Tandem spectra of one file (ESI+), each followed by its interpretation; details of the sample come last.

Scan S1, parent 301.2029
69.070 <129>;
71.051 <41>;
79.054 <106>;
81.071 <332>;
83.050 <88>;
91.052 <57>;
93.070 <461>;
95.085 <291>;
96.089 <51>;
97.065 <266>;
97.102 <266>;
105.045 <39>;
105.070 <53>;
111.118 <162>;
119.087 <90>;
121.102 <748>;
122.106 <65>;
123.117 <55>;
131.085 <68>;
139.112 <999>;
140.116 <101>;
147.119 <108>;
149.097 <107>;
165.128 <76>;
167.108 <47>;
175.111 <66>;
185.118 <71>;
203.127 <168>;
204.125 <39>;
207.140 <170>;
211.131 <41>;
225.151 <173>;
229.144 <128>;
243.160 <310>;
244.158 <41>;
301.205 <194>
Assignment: Ion formula probably C16H29O5+. This scan alone may not settle the call. Retention time: 287 s.
Possible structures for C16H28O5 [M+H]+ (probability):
- 1-O-(oxiran-2-ylmethyl) 10-O-propan-2-yl decanedioate, CC(C)OC(=O)CCCCCCCCC(=O)OCC1CO1 15%
- CCCOC(=O)CCCCCCCCC(=O)OCC1CO1 (in silico) 3%
- not listed 82%
Peak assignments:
- 301.205 C16H29O5+ precursor
- 243.160 C13H23O4+
- 229.144 C12H21O4+
- 225.151 C13H21O3+
- 207.140 C13H19O2+
- 203.127 C10H19O4+
- 185.118 C10H17O3+
- 167.108 C10H15O2+
- 165.128 C11H17O+
- 149.097 C10H13O+
- 147.119 C11H15+
- 139.112 C9H15O+
- 131.085 C10H11+
- 123.117 C9H15+
- 121.102 C9H13+
- 119.087 C9H11+
- 111.118 C8H15+
- 105.070 C8H9+
- 97.102 C7H13+
- 97.065 C6H9O+
- 95.085 C7H11+
- 93.070 C7H9+
- 83.050 C5H7O+
- 81.071 C6H9+
- 79.054 C6H7+
- 71.051 C4H7O+
- 69.070 C5H9+

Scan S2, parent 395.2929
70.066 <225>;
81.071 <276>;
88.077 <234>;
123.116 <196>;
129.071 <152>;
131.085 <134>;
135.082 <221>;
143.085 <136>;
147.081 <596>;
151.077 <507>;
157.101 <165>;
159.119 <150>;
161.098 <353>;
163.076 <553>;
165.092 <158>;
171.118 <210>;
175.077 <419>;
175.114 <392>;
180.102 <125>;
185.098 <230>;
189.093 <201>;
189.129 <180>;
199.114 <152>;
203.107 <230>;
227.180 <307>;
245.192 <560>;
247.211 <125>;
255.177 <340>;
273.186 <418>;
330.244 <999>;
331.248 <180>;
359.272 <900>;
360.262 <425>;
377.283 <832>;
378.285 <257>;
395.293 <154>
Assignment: C22H39N2O4+; most likely C22H38N2O4 as [M+H]+. No structure assigned. This scan alone may not settle the call. Retention time: 291 s.
Peak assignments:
- 395.293 C22H39N2O4+ precursor
- 377.283 C22H37N2O3+
- 359.272 C22H35N2O2+
- 330.244 C21H32NO2+
- 245.192 C17H25O+
- 203.107 C13H15O2+
- 199.114 C14H15O+
- 189.129 C13H17O+
- 189.093 C12H13O2+
- 185.098 C13H13O+
- 180.102 C10H14NO2+
- 175.114 C12H15O+
- 175.077 C11H11O2+
- 171.118 C13H15+
- 165.092 C10H13O2+
- 163.076 C10H11O2+
- 161.098 C11H13O+
- 159.119 C12H15+
- 157.101 C12H13+
- 151.077 C9H11O2+
- 147.081 C10H11O+
- 143.085 C11H11+
- 135.082 C9H11O+
- 131.085 C10H11+
- 129.071 C10H9+
- 123.116 C9H15+
- 88.077 C4H10NO+
- 81.071 C6H9+
- 70.066 C4H8N+

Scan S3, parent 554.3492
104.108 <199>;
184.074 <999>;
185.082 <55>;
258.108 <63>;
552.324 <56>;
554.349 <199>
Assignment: C26H53NO9P+; most likely C26H52NO9P as [M+H]+. No structure assigned. Likely class: Glycerophospholipids. Retention time: 293 s.
Possible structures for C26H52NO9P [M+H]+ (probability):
- CC(=O)OC(COCCCCCCCCCCCCCCCC(=O)O)COP(=O)([O-])OCC[N+](C)(C)C 9%
- not listed 91%
Peak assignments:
- 554.349 C26H53NO9P+ precursor
- 185.082 C9H13O4+
- 184.074 C5H15NO4P+
- 104.108 C5H14NO+

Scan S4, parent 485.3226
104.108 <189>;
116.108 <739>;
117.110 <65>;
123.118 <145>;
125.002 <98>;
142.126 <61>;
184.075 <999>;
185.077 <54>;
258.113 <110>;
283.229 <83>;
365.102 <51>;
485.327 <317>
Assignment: By mass alone: 123.118 C9H15+, 104.108 C5H14NO+. Possible markers: 104.108 (choline). Ranked ion formulas (unconfirmed): C25H45N2O7+ (77% of fragment height). Retention time: 306 s.

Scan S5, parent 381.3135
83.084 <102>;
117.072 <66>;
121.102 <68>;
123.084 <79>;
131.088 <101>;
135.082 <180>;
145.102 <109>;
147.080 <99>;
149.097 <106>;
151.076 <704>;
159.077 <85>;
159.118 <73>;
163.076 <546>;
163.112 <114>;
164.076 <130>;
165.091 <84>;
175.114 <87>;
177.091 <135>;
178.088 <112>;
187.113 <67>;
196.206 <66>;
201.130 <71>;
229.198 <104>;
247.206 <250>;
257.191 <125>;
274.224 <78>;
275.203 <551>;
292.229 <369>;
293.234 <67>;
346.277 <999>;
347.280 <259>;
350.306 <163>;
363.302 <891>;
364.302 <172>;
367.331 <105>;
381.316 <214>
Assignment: Ion formula probably C22H41N2O3+. Retention time: 315 s.
Peak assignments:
- 381.316 C22H41N2O3+ precursor
- 363.302 C22H39N2O2+
- 346.277 C22H36NO2+
- 292.229 C18H30NO2+
- 247.206 C17H27O+
- 201.130 C14H17O+
- 196.206 C13H26N+
- 187.113 C13H15O+
- 178.088 C10H12NO2+
- 177.091 C11H13O2+
- 175.114 C12H15O+
- 165.091 C10H13O2+
- 163.112 C11H15O+
- 163.076 C10H11O2+
- 159.118 C12H15+
- 159.077 C6H11N2O3+
- 151.076 C9H11O2+
- 149.097 C10H13O+
- 147.080 C10H11O+
- 145.102 C11H13+
- 135.082 C9H11O+
- 121.102 C9H13+
- 117.072 C9H9+
- 83.084 C6H11+

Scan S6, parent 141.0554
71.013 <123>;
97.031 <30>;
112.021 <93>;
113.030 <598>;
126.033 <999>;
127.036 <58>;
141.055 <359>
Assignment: Tentatively Ethyl maltol, CCc1occc(=O)c1O or a related isomer (C7H8O3, [M+H]+). Likely class: Pyrans. Retention time: 317 s.
Possible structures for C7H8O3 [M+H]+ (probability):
- Ethyl maltol, CCc1occc(=O)c1O 34%
- 3-Methoxy-2-methyl-4H-pyran-4-one, COc1c(C)occc1=O 8%
- not listed 58%
Peak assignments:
- 141.055 C7H9O3+ precursor
- 71.013 C3H3O2+

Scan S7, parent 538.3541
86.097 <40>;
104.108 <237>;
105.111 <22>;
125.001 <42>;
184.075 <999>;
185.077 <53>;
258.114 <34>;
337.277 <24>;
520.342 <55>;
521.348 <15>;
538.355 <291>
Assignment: Probably LPC 18:1;O, C26H52NO8P, as [M+H]+. Retention time: 330 s.
Peak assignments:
- 538.355 C26H53NO8P+ precursor
- 520.342 C26H51NO7P+
- 125.001 C2H6O4P+
- 104.108 C5H14NO+
- 86.097 C5H12N+

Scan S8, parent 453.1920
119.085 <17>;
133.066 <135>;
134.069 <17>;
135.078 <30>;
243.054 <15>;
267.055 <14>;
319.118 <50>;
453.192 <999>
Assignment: Ion formula probably C24H30NaO7+. Retention time: 338 s.
Peak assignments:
- 453.192 C24H30NaO7+ precursor
- 135.078 C7H12NaO+
- 133.066 C9H9O+

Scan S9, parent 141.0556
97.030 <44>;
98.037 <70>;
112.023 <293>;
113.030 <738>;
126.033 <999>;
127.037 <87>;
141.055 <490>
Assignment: Tentatively Ethyl maltol, CCc1occc(=O)c1O or a related isomer (C7H8O3, [M+H]+). Retention time: 349 s.

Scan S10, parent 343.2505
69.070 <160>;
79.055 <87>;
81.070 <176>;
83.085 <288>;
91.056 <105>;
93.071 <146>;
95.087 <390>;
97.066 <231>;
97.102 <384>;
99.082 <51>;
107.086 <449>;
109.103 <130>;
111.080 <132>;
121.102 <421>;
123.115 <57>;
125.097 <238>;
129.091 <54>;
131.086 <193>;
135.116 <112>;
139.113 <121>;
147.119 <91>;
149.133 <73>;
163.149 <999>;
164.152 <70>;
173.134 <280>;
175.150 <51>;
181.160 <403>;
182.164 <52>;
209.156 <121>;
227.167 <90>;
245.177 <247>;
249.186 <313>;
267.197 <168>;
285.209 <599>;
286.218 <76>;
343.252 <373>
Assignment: Ranked ion formulas (unconfirmed): C19H35O5+ (100% of fragment height). If right, neutral C19H34O5, [M+H]+. Under C19H35O5+: fragment formulas: 285.209 C16H29O4+, 267.197 C16H27O3+, 249.186 C16H25O2+, 245.177 C13H25O4+, 227.167 C13H23O3+, 209.156 C13H21O2+, 181.160 C12H21O+, 175.150 C13H19+, 173.134 C13H17+, 163.149 C12H19+, 149.133 C11H17+, 147.119 C11H15+, 139.113 C9H15O+, 135.116 C10H15+, 131.086 C10H11+, 129.091 C7H13O2+, 125.097 C8H13O+, 121.102 C9H13+, 111.080 C7H11O+, 109.103 C8H13+, 107.086 C8H11+, 99.082 C6H11O+, 97.102 C7H13+, 97.066 C6H9O+, 95.087 C7H11+, 93.071 C7H9+, 91.056 C7H7+, 83.085 C6H11+, 81.070 C6H9+, 79.055 C6H7+, 69.070 C5H9+. Retention time: 351 s.

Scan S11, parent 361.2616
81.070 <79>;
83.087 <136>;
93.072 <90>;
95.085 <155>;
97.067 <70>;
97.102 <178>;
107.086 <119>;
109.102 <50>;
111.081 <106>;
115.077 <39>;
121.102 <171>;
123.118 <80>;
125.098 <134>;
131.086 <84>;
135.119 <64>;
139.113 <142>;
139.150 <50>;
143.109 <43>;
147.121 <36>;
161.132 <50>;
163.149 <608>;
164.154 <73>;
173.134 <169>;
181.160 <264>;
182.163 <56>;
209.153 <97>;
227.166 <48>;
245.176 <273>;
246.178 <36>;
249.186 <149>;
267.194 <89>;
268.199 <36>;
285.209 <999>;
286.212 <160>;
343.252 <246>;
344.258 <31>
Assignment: Precursor loses H2O to 343.252. Ranked ion formulas (unconfirmed): C19H37O6+ (88% of fragment height); C20H33N4O2+ (92% of fragment height). If right, neutral C19H36O6, [M+H]+. Under C19H37O6+: fragment formulas: 343.252 C19H35O5+, 285.209 C16H29O4+, 267.194 C16H27O3+, 249.186 C16H25O2+, 245.176 C13H25O4+, 227.166 C13H23O3+, 181.160 C12H21O+, 173.134 C13H17+, 163.149 C12H19+, 139.150 C10H19+, 139.113 C9H15O+, 135.119 C10H15+, 131.086 C10H11+, 125.098 C8H13O+, 123.118 C9H15+, 121.102 C9H13+, 111.081 C7H11O+, 109.102 C8H13+, 107.086 C8H11+, 97.102 C7H13+, 97.067 C6H9O+, 95.085 C7H11+, 83.087 C6H11+, 81.070 C6H9+. Retention time: 351 s.

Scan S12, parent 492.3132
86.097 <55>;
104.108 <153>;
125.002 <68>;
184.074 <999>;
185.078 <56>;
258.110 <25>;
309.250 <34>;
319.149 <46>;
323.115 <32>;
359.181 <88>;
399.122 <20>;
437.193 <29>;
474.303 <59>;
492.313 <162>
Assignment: C24H47NO7P+; most likely C24H46NO7P as [M+H]+. No structure assigned. Likely class: Glycerophospholipids. This scan alone may not settle the call. Retention time: 353 s.
Peak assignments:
- 492.313 C24H47NO7P+ precursor
- 474.303 C24H45NO6P+
- 184.074 C5H15NO4P+
- 104.108 C5H14NO+
- 86.097 C5H12N+

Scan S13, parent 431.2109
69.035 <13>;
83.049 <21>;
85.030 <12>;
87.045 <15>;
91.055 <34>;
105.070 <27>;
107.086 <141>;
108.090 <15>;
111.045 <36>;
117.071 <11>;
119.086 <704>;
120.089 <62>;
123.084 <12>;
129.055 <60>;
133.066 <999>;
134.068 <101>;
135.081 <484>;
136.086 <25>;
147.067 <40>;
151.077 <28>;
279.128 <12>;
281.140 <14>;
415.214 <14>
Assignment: Ion formula probably C24H31O7+. Retention time: 353 s.
Peak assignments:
- 147.067 C6H11O4+
- 135.081 C9H11O+
- 133.066 C9H9O+
- 129.055 C6H9O3+
- 119.086 C9H11+
- 107.086 C8H11+

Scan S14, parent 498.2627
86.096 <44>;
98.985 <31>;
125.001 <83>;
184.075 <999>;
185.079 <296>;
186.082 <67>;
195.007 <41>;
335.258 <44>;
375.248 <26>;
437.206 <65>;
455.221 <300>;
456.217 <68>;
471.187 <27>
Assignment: Ion formula probably C23H42NNaO7P+. This ion alone may not settle the call. Retention time: 366 s.
Peak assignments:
- 456.217 C20H36NNaO7P+
- 455.221 C21H37NaO7P+
- 437.206 C21H35NaO6P+
- 86.096 C5H12N+

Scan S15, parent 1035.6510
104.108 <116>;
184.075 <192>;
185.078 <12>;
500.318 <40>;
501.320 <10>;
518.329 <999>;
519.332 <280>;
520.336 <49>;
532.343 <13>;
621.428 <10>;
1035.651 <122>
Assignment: Ion formula probably C52H97N2O14P2+. Likely class: Glycerophospholipids. Retention time: 368 s.
Peak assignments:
- 1035.651 C52H97N2O14P2+ precursor
- 104.108 C5H14NO+

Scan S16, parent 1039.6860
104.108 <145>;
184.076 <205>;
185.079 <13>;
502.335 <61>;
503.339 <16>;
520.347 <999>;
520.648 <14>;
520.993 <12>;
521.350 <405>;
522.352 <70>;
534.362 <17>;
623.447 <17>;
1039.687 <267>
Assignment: Ion formula probably C52H101N2O14P2+. Much of the strong signal is not assigned to this ion. Retention time: 386 s.

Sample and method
Source given for the study: food metagenome
Instrument: maXis
Preparation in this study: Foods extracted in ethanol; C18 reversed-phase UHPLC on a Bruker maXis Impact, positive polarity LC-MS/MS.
Material: food
Dose: 1x dilution
Method: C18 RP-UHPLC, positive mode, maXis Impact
Extract: ethanol
Project: FOOD Project - Plate 1
